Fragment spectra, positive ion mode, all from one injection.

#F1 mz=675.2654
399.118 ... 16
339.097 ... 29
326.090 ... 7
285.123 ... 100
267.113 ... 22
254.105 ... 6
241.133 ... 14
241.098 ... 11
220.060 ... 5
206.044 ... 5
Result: C35H39N4O10+; most likely C35H38N4O10 as [M+H]+. No structure assigned. Likely class: Tetrapyrroles and derivatives. It comes off at 756 s.
Annotated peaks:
- 206.044 C10H8NO4+
- 220.060 C11H10NO4+
- 241.098 C14H13N2O2+
- 241.133 C15H17N2O+
- 267.113 C16H15N2O2+
- 285.123 C16H17N2O3+
- 339.097 C18H15N2O5+
- 399.118 C20H19N2O7+

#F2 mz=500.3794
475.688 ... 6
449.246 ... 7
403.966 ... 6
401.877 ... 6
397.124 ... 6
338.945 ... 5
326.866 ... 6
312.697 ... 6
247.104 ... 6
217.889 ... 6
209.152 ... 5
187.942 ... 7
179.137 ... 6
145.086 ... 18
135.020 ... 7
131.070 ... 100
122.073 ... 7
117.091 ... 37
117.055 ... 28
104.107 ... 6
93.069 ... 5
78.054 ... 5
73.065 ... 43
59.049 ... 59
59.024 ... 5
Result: [M+NH4]+ of C24H50O9, probably PPG (8), CC(O)COC(C)COC(C)COC(C)COC(C)COC(C)COC(C)COC(C)CO. Likely class: Organooxygen compounds. It comes off at 768 s.
Annotated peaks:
- 59.049 C3H7O+
- 73.065 C4H9O+
- 93.069 C7H9+
- 117.055 C5H9O3+
- 117.091 C6H13O2+
- 131.070 C6H11O3+
- 145.086 C7H13O3+
Possible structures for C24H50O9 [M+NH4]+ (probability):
- PPG (8), CC(O)COC(C)COC(C)COC(C)COC(C)COC(C)COC(C)COC(C)CO: 72%
- CC(O)COCC(C)OC(C)(C)OC(C)COCC(C)OC(C)(C)OC(C)COCC(C)O: 5%
- other: 23%

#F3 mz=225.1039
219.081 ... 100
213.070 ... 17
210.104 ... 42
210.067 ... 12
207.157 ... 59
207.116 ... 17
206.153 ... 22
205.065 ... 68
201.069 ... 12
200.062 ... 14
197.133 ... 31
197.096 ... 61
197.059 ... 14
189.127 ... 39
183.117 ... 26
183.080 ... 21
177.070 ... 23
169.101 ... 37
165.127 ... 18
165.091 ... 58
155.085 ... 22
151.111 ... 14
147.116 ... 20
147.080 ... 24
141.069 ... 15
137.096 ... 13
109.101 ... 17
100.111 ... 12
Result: Composition C13H18ClO+; not identified further. This scan alone may not settle the call. It comes off at 785 s.

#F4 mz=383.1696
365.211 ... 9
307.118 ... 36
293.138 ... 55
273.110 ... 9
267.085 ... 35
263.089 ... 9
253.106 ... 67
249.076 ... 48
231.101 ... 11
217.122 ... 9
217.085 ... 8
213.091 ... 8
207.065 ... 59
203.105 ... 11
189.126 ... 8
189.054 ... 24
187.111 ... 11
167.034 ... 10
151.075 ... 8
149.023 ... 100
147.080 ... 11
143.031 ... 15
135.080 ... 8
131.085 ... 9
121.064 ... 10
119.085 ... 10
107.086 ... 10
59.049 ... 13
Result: C19H27O8+; most likely C19H26O8 as [M+H]+. No structure assigned. It comes off at 786 s.
Annotated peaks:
- 59.049 C3H7O+
- 107.086 C8H11+
- 119.085 C9H11+
- 121.064 C8H9O+
- 131.085 C10H11+
- 135.080 C9H11O+
- 147.080 C10H11O+
- 149.023 C8H5O3+
- 151.075 C9H11O2+
- 167.034 C8H7O4+
- 187.111 C13H15O+ (loss of C6H12O7)
- 189.054 C11H9O3+ (loss of C8H18O5)
- 189.126 C13H17O+ (loss of C6H10O7)
- 207.065 C11H11O4+ (loss of C8H16O4)
- 217.085 C13H13O3+ (loss of C6H14O5)
- 217.122 C14H17O2+ (loss of C5H10O6)
- 231.101 C14H15O3+ (loss of C5H12O5)
- 249.076 C13H13O5+ (loss of C6H14O3)
- 253.106 C13H17O5+ (loss of C6H10O3)
- 267.085 C13H15O6+ (loss of C6H12O2)
- 293.138 C16H21O5+ (loss of C3H6O3)
- 307.118 C16H19O6+ (loss of C3H8O2)

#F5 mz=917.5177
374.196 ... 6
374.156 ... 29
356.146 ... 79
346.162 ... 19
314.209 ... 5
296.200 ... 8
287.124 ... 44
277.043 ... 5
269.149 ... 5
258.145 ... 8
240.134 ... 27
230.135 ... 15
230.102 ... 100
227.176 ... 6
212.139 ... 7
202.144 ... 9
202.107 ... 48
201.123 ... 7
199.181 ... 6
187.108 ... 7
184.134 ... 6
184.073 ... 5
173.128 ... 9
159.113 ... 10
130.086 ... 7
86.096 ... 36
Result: Small ions: 173.128 C8H17N2O2+, 159.113 C7H15N2O2+, 130.086 C6H12NO2+, 86.096 C5H12N+. It comes off at 737 s.

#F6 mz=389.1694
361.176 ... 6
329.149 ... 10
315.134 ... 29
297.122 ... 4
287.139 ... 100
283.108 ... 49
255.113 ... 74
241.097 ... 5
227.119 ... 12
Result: C20H25N2O6+; most likely C20H24N2O6 as [M+H]+. No structure assigned. It comes off at 741 s.
Annotated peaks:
- 227.119 C14H15N2O+ (loss of C6H10O5)
- 241.097 C14H13N2O2+ (loss of C6H12O4)
- 255.113 C15H15N2O2+ (loss of C5H10O4)
- 283.108 C16H15N2O3+ (loss of C4H10O3)
- 287.139 C16H19N2O3+ (loss of C4H6O3)
- 315.134 C17H19N2O4+ (loss of C3H6O2)
- 329.149 C18H21N2O4+ (loss of C2H4O2)
- 361.176 C19H25N2O5+ (loss of CO)

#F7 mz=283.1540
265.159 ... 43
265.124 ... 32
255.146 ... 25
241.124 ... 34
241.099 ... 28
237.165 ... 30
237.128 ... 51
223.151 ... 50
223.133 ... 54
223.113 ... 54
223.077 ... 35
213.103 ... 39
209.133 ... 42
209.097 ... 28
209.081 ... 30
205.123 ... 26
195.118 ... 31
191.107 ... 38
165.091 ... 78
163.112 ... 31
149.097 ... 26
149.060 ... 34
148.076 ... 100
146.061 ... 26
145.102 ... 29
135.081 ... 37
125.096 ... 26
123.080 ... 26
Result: C15H23O5+; most likely C15H22O5 as [M+H]+. No structure assigned. It comes off at 744 s.

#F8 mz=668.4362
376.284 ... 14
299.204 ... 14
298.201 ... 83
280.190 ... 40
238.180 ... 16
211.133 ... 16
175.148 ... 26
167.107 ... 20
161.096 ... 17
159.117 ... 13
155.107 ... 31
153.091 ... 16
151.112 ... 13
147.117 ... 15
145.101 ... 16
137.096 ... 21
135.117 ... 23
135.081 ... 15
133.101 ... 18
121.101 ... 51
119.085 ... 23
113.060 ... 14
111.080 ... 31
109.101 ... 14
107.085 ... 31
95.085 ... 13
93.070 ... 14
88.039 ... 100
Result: Best ion formula, uncertain: C36H62NO10+. It comes off at 752 s.
Annotated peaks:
- 88.039 C3H6NO2+
- 93.070 C7H9+
- 95.085 C7H11+
- 107.085 C8H11+
- 109.101 C8H13+
- 111.080 C7H11O+
- 113.060 C6H9O2+
- 119.085 C9H11+
- 121.101 C9H13+
- 133.101 C10H13+
- 135.081 C9H11O+
- 135.117 C10H15+
- 137.096 C9H13O+
- 145.101 C11H13+
- 147.117 C11H15+
- 151.112 C10H15O+
- 153.091 C9H13O2+
- 155.107 C9H15O2+
- 159.117 C12H15+
- 161.096 C11H13O+
- 167.107 C10H15O2+
- 175.148 C13H19+
- 211.133 C12H19O3+
- 238.180 C14H24NO2+
- 280.190 C16H26NO3+
- 298.201 C16H28NO4+
- 376.284 C23H38NO3+

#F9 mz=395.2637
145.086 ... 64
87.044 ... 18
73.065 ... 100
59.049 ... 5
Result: Best ion formula, uncertain: C19H39O8+. It comes off at 751 s.
Annotated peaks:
- 59.049 C3H7O+
- 73.065 C4H9O+
- 87.044 C4H7O2+
- 145.086 C7H13O3+

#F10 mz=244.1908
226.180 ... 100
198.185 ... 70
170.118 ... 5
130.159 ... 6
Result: [M+H]+ of C13H25NO3; best candidate, uncertain: 5-(dibutylamino)-5-oxopentanoic acid, CCCCN(CCCC)C(=O)CCCC(=O)O. Likely class: Fatty Acyls. It comes off at 764 s.
Annotated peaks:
- 130.159 C8H20N+ (loss of C5H6O3)
- 170.118 C9H16NO2+ (loss of C4H10O)
- 198.185 C12H24NO+ (loss of CH2O2)
- 226.180 C13H24NO2+ (loss of H2O)
Possible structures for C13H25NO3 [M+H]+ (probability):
- 5-(dibutylamino)-5-oxopentanoic acid, CCCCN(CCCC)C(=O)CCCC(=O)O: 52%
- 5-[bis(2-methylpropyl)amino]-5-oxopentanoic acid, CC(C)CN(CC(C)C)C(=O)CCCC(=O)O: 5%
- other: 43%

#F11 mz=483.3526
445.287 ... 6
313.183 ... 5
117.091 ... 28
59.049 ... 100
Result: [M+H]+ of C24H50O9, probably PPG (8), CC(O)COC(C)COC(C)COC(C)COC(C)COC(C)COC(C)COC(C)CO. Likely class: Organooxygen compounds. It comes off at 777 s.
Annotated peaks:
- 59.049 C3H7O+
- 117.091 C6H13O2+
Possible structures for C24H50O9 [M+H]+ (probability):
- PPG (8), CC(O)COC(C)COC(C)COC(C)COC(C)COC(C)COC(C)COC(C)CO: 81%
- CC(O)COC(C)COC(C)COC(C)COCC(C)OCC(C)OCC(C)OCC(C)O: 8%
- other: 11%

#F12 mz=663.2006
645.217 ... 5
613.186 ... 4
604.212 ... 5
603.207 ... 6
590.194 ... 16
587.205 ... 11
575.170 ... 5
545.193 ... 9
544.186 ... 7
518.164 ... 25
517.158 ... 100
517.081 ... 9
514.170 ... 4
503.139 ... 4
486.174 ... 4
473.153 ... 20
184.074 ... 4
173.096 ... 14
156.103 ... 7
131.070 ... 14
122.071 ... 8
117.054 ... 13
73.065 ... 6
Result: Small ions: 131.070 C6H11O3+, 122.071 C6H8N3+, 117.054 C5H9O3+, 73.065 C4H9O+. It comes off at 730 s.

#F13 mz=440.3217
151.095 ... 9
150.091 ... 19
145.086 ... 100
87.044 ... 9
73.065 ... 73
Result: C21H46NO8+; most likely C21H42O8 as [M+NH4]+. No structure assigned. It comes off at 748 s.
Annotated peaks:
- 73.065 C4H9O+
- 87.044 C4H7O2+
- 145.086 C7H13O3+
- 150.091 C9H12NO+

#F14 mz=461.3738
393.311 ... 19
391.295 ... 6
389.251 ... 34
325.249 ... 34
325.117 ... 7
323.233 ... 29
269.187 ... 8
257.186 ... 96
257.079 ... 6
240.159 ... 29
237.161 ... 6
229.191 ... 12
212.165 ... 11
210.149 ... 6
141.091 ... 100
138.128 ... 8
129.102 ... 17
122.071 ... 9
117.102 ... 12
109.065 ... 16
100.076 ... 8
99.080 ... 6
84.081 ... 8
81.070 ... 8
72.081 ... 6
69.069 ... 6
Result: Tentative formulas, best first: C28H49N2O3+, score 0.67. The first would be C28H48N2O3 as [M+H]+. Assuming C28H49N2O3+: fragment formulas: 393.311 C23H41N2O3+, 391.295 C23H39N2O3+, 325.249 C18H33N2O3+, 323.233 C18H31N2O3+, 269.187 C14H25N2O3+, 257.186 C13H25N2O3+, 240.159 C13H22NO3+, 229.191 C12H25N2O2+, 212.165 C12H22NO2+, 210.149 C12H20NO2+, 141.091 C8H13O2+, 138.128 C9H16N+, 129.102 C6H13N2O+, 117.102 C5H13N2O+, 109.065 C7H9O+, 100.076 C5H10NO+, 99.080 C6H11O+, 84.081 C5H10N+, 81.070 C6H9+, 72.081 C4H10N+, 69.069 C5H9+. Losses from the precursor: C5H8 to 393.311. It comes off at 738 s.

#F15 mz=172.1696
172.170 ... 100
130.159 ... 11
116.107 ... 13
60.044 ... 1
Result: [M+H]+ of C10H21NO, probably N,N-Dibutylacetamide, CCCCN(CCCC)C(C)=O. It comes off at 782 s.
Annotated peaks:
- 60.044 C2H6NO+ (loss of C8H16)
- 116.107 C6H14NO+ (loss of C4H8)
- 130.159 C8H20N+ (loss of C2H2O)
- 172.170 C10H22NO+ precursor
Possible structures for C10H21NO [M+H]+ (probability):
- N,N-Dibutylacetamide, CCCCN(CCCC)C(C)=O: 71%
- other: 29%

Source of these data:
Source given for the study: environmental samples
Mass spectrometer: Q Exactive
Preparation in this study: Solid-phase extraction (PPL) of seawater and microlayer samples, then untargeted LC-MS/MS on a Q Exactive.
Run details: extract: solid-phase extraction (PPL); material: total organic matter; setting: seaspray mesocosm
Data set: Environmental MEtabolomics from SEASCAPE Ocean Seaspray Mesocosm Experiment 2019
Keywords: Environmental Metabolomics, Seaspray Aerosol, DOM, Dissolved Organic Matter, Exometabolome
